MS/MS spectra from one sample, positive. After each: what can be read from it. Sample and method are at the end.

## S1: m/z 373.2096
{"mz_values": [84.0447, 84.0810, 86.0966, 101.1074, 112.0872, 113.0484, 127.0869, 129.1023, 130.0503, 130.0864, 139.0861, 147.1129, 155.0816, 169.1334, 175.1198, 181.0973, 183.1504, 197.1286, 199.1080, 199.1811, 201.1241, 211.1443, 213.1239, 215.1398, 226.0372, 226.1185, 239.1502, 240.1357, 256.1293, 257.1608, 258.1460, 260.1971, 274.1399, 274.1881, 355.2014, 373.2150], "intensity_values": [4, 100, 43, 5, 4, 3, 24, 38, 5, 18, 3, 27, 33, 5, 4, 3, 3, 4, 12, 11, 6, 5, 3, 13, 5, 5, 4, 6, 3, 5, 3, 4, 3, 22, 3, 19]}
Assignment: Ion C16H29N4O6+, likely [M+H]+ of C16H28N4O6; structure open. Estimated probability 0.77. Eluted at 0.5 min.
Peak formulas, by exact mass: 84.0810 C5H10N+; 86.0966 C5H12N+; 101.1074 C5H13N2+; 127.0869 C6H11N2O+; 129.1023 C6H13N2O+; 130.0503 C5H8NO3+; 130.0864 C6H12NO2+; 147.1129 C6H15N2O2+; 155.0816 C7H11N2O2+; 169.1334 C9H17N2O+; 175.1198 C6H15N4O2+; 199.1080 C9H15N2O3+; 199.1811 C11H23N2O+; 201.1241 C9H17N2O3+; 211.1443 C11H19N2O2+; 215.1398 C10H19N2O3+; 226.1185 C10H16N3O3+; 257.1608 C11H21N4O3+

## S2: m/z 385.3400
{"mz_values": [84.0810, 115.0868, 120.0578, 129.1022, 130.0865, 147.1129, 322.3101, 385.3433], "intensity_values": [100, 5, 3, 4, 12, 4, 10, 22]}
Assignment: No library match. No confident formula. Small ions: 130.0865 C6H12NO2+, 84.0810 C5H10N+. Eluted at 5.1 min.

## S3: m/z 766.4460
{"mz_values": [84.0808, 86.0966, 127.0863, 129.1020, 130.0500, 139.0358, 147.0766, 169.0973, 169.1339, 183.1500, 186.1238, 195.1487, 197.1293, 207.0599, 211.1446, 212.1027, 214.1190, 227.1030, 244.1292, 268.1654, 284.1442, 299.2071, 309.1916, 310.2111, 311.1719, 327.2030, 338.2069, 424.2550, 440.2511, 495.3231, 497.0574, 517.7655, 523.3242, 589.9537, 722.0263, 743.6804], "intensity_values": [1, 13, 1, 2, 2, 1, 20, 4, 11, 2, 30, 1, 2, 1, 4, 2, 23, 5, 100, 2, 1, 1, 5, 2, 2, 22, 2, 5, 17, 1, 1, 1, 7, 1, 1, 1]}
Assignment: Ion C35H60N9O10+, likely [M+H]+ of C35H59N9O10; structure open. Estimated probability 0.82. Eluted at 2.4 min.
Peak formulas, by exact mass: 86.0966 C5H12N+; 147.0766 C5H11N2O3+; 169.1339 C9H17N2O+; 186.1238 C8H16N3O2+; 211.1446 C11H19N2O2+; 214.1190 C9H16N3O3+; 227.1030 C10H15N2O4+; 244.1292 C10H18N3O4+; 309.1916 C14H29O7+; 327.2030 C15H27N4O4+

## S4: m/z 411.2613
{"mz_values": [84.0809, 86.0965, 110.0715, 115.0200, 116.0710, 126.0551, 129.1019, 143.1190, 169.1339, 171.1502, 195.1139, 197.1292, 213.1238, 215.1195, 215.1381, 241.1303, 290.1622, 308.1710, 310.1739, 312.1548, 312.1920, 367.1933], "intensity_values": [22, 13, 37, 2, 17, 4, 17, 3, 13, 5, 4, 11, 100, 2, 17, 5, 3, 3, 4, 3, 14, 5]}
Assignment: [M+H]+ of C20H34N4O5; a weak lead is CC(C)C(N)C(=O)NC(C(=O)N1CCCC1C(=O)N1CCCC1C(=O)O)C(C)C or something close to it. Estimated probability 0.66. Eluted at 1.6 min.
Peak formulas, by exact mass: 84.0809 C5H10N+; 86.0965 C5H12N+; 110.0715 C5H8N3+; 116.0710 C5H10NO2+; 129.1019 C6H13N2O+; 169.1339 C9H17N2O+; 171.1502 C9H19N2O+; 195.1139 C10H15N2O2+; 197.1292 C10H17N2O2+; 213.1238 C10H17N2O3+; 241.1303 C10H17N4O3+; 312.1920 C15H26N3O4+
Structure candidates for C20H34N4O5 [M+H]+, most likely first: CC(C)C(N)C(=O)NC(C(=O)N1CCCC1C(=O)N1CCCC1C(=O)O)C(C)C, p=0.66; not listed, p=0.34

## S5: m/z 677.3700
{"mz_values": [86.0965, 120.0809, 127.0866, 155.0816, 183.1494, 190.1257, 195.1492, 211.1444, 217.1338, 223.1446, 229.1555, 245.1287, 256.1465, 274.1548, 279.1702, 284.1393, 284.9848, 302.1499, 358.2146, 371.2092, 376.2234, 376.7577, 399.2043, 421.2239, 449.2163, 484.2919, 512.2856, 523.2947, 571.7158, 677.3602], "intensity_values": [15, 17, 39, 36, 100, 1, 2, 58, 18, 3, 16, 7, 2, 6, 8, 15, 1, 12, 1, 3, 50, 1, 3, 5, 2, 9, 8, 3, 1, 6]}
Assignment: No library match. No confident formula. Small ions: 155.0816 C7H11N2O2+, 127.0866 C6H11N2O+, 120.0809 C8H10N+, 86.0965 C5H12N+. Eluted at 3.3 min.

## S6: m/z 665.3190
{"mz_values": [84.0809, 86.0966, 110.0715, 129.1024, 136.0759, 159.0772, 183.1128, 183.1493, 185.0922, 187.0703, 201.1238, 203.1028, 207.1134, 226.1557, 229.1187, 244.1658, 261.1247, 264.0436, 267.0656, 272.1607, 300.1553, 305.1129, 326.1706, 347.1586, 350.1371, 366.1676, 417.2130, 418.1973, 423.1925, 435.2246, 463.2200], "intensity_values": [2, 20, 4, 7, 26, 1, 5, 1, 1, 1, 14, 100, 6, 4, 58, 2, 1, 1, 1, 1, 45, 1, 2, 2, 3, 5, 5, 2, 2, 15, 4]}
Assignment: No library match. Formula candidates: C35H45N4O9+ (100% of fragment height). Small ions: 136.0759 C8H10NO+, 129.1024 C6H13N2O+, 86.0966 C5H12N+. Eluted at 1.9 min.

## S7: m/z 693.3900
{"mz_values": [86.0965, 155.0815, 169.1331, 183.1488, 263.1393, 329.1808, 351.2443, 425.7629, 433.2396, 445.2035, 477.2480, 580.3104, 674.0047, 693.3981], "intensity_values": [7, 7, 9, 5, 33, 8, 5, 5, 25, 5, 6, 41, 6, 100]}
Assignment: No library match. No confident formula. Small ions: 155.0815 C7H11N2O2+, 86.0965 C5H12N+. Eluted at 3.2 min.

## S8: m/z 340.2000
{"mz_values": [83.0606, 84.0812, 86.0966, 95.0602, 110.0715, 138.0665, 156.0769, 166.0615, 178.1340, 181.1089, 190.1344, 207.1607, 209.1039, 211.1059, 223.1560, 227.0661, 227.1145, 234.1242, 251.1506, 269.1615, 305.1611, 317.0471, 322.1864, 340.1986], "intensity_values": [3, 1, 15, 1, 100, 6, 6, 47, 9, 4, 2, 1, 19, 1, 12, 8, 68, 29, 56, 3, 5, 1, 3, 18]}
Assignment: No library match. No confident formula. Small ions: 156.0769 C6H10N3O2+, 138.0665 C6H8N3O+, 110.0715 C5H8N3+, 86.0966 C5H12N+. Eluted at 0.8 min.

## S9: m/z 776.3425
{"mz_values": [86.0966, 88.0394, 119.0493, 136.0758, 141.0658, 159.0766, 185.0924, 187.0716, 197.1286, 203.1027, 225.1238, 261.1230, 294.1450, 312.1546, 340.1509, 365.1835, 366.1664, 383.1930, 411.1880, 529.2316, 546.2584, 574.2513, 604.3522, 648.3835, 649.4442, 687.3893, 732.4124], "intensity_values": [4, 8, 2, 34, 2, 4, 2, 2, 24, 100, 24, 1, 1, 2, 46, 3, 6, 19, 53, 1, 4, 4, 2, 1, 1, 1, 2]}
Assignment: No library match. No confident formula. Small ions: 136.0758 C8H10NO+, 88.0394 C3H6NO2+. Eluted at 2.4 min.

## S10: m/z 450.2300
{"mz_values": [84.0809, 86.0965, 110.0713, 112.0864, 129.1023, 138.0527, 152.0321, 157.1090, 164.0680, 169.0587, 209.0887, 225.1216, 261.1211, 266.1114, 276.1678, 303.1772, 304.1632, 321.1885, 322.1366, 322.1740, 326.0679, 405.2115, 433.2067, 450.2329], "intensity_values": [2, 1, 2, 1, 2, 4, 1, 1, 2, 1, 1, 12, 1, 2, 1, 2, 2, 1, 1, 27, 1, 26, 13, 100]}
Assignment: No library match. No confident formula. Small ions: 129.1023 C6H13N2O+, 110.0713 C5H8N3+, 84.0809 C5H10N+. Eluted at 0.6 min.

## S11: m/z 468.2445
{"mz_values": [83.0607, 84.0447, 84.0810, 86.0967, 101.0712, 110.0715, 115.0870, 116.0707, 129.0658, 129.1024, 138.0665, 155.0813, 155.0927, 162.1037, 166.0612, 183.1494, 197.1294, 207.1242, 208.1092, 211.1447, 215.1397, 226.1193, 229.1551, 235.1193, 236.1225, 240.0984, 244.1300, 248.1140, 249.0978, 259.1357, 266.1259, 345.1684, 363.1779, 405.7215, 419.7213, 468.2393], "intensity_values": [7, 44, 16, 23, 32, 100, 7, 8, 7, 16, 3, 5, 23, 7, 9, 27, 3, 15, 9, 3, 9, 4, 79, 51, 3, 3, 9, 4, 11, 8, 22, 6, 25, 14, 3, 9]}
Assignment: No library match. No confident formula. Small ions: 155.0927 C6H11N4O+, 129.1024 C6H13N2O+, 129.0658 C5H9N2O2+, 116.0707 C5H10NO2+, 115.0870 C5H11N2O+, 110.0715 C5H8N3+, 101.0712 C4H9N2O+, 86.0967 C5H12N+, 84.0810 C5H10N+, 84.0447 C4H6NO+, 83.0607 C4H7N2+. Eluted at 1.9 min.

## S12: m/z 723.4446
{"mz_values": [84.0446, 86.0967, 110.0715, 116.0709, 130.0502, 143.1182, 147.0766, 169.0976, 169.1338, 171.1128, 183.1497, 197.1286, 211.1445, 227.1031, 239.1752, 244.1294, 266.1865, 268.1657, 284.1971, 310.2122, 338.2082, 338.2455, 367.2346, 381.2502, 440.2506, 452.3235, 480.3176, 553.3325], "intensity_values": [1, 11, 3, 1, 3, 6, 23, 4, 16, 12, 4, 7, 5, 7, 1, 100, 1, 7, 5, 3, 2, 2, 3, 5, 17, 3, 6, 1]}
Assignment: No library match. Formula candidates: C39H59N6O7+ (100% of fragment height). Small ions: 171.1128 C8H15N2O2+, 169.1338 C9H17N2O+, 147.0766 C5H11N2O3+, 143.1182 C7H15N2O+, 86.0967 C5H12N+. Eluted at 2.4 min.

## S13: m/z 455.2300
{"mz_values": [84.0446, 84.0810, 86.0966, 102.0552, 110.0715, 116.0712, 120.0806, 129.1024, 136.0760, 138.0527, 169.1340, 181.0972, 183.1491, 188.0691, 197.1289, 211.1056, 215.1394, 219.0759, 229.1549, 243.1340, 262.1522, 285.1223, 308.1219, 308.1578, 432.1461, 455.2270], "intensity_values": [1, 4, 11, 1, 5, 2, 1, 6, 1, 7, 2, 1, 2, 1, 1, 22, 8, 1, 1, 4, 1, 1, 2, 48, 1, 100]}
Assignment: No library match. No confident formula. Small ions: 129.1024 C6H13N2O+, 110.0715 C5H8N3+, 86.0966 C5H12N+, 84.0810 C5H10N+. Eluted at 2.3 min.

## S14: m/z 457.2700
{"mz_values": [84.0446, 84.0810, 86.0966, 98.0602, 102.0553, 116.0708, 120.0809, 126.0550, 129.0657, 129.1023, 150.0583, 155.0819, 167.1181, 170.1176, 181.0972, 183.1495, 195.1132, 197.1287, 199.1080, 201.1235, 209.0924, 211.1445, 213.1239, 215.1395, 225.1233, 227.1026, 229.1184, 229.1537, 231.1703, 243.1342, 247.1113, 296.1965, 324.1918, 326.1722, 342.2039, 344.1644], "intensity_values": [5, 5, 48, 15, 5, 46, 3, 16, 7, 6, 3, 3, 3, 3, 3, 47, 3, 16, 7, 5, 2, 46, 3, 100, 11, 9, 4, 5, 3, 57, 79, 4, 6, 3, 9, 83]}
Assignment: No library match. No confident formula. Small ions: 129.1023 C6H13N2O+, 129.0657 C5H9N2O2+, 126.0550 C6H8NO2+, 116.0708 C5H10NO2+, 98.0602 C5H8NO+, 86.0966 C5H12N+, 84.0810 C5H10N+, 84.0446 C4H6NO+. Eluted at 2.1 min.

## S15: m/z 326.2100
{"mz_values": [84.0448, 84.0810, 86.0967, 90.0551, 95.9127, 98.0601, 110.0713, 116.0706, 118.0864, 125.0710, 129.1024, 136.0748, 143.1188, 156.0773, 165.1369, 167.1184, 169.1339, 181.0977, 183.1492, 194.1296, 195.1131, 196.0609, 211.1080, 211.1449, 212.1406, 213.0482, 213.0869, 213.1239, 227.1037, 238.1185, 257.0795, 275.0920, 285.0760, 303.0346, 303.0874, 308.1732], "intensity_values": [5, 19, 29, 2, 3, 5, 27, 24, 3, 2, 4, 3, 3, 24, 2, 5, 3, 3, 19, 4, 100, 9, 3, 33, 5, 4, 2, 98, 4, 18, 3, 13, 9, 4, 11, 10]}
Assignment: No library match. No confident formula. Small ions: 156.0773 C6H10N3O2+, 116.0706 C5H10NO2+, 110.0713 C5H8N3+, 98.0601 C5H8NO+, 86.0967 C5H12N+, 84.0810 C5H10N+, 84.0448 C4H6NO+. Eluted at 0.6 min.

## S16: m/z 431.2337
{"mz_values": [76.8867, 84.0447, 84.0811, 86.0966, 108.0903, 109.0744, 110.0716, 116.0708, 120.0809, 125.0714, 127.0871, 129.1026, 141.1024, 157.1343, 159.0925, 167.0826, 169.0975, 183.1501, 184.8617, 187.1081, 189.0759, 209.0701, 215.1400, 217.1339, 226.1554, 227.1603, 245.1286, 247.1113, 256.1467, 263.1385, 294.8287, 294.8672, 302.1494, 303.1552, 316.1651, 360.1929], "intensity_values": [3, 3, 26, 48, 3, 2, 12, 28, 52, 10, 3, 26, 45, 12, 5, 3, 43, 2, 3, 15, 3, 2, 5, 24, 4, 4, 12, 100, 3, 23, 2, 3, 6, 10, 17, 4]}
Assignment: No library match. Formula candidates: C27H31N2O3+ (75% of fragment height). Small ions: 169.0975 C8H13N2O2+, 141.1024 C7H13N2O+, 129.1026 C6H13N2O+, 125.0714 C6H9N2O+, 120.0809 C8H10N+, 116.0708 C5H10NO2+, 110.0716 C5H8N3+, 86.0966 C5H12N+, 84.0811 C5H10N+. Eluted at 2.2 min.

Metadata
Source: Bacillus subtilis
Acquired on: Q Exactive
Preparation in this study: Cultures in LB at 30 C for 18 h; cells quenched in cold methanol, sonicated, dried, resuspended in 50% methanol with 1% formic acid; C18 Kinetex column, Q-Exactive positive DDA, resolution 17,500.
This injection: medium: LB; material: whole cells
Dataset: Bacilus subtilis fungus interaction II
MassIVE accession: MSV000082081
